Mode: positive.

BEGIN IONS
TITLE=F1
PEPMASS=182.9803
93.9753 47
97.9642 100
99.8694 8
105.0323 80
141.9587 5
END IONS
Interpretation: Best ion formula, uncertain: C3H4ClN2O5+. Much of the strong signal is not assigned to this ion. Observed at 2322 s.

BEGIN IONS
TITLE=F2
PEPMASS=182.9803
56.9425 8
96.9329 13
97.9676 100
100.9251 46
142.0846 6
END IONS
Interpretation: Reads as inorganic or metal-containing ion. A better scan would help confirm this. Estimated probability 0.75. Observed at 2357 s.

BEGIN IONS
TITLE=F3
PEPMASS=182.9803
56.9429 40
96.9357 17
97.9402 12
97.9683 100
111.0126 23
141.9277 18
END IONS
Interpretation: Reads as inorganic or metal-containing ion. Estimated probability 0.80. Observed at 2295 s.

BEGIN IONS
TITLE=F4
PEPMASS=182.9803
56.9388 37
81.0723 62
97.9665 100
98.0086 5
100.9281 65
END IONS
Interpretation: Reads as inorganic or metal-containing ion. Estimated probability 0.80. Observed at 2374 s.

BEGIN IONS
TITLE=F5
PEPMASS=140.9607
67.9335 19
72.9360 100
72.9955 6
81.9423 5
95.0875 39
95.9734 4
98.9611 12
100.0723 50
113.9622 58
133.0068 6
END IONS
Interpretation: Reads as inorganic or metal-containing ion. Estimated probability 0.80. Observed at 2091 s.

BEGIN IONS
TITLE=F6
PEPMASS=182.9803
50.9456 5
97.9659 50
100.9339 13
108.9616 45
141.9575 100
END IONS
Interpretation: Reads as inorganic or metal-containing ion. A better scan would help confirm this. Estimated probability 0.76. Observed at 2315 s.

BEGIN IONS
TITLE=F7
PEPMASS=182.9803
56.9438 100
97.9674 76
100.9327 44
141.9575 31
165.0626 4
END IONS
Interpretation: Reads as inorganic or metal-containing ion. Estimated probability 0.80. Observed at 2137 s.

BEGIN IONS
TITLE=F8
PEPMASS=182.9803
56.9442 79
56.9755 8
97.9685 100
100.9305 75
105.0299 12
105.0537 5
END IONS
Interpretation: Reads as inorganic or metal-containing ion. Estimated probability 0.80. Observed at 2361 s.

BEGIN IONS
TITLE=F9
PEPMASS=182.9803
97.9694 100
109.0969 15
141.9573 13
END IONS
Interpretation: Reads as inorganic or metal-containing ion. A better scan would help confirm this. Estimated probability 0.78. Observed at 2276 s.

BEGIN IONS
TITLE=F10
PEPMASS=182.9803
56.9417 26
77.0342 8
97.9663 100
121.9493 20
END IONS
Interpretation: Reads as inorganic or metal-containing ion. A better scan would help confirm this. Estimated probability 0.57. Observed at 2263 s.

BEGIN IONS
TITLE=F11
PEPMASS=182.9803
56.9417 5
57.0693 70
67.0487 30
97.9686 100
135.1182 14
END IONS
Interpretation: Reads as inorganic or metal-containing ion. A better scan would help confirm this. Estimated probability 0.78. Observed at 2324 s.

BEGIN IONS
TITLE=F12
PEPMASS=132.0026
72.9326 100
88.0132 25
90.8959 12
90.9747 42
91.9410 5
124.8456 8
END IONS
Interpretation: Reads as inorganic or metal-containing ion. Estimated probability 0.80. Observed at 2156 s.

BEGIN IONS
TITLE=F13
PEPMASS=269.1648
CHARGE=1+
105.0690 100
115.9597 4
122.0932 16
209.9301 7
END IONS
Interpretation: [M+H]+ of C17H20N2O; best candidate, uncertain: 1,3-Diphenethylurea, O=C(NCCc1ccccc1)NCCc1ccccc1. Class: Benzene and substituted derivatives. Estimated probability 0.66. Observed at 2379 s.
Fragment ions: 105.0690 C8H9+ (C9H12N2O lost)
Ranked candidates for C17H20N2O [M+H]+: 66% 1,3-Diphenethylurea, O=C(NCCc1ccccc1)NCCc1ccccc1 | 34% not listed

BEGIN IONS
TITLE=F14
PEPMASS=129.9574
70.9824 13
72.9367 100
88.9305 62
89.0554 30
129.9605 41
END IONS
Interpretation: Reads as inorganic or metal-containing ion. A better scan would help confirm this. Estimated probability 0.78. Observed at 2092 s.

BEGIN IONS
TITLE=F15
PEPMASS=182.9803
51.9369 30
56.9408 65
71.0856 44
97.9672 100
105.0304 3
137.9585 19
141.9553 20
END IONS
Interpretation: Reads as inorganic or metal-containing ion. Estimated probability 0.80. Observed at 2157 s.

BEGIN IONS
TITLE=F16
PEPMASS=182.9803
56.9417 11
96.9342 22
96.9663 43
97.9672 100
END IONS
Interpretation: Reads as inorganic or metal-containing ion. A better scan would help confirm this. Estimated probability 0.66. Observed at 2273 s.

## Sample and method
Organism: Streptomyces sp.
Instrument: 6530A Q-TOF LC/MS
Latitude and longitude as deposited: 18.06 N, 89.48 W
Strain: KL118A
Study: Mexican Actinobacterial Isolates
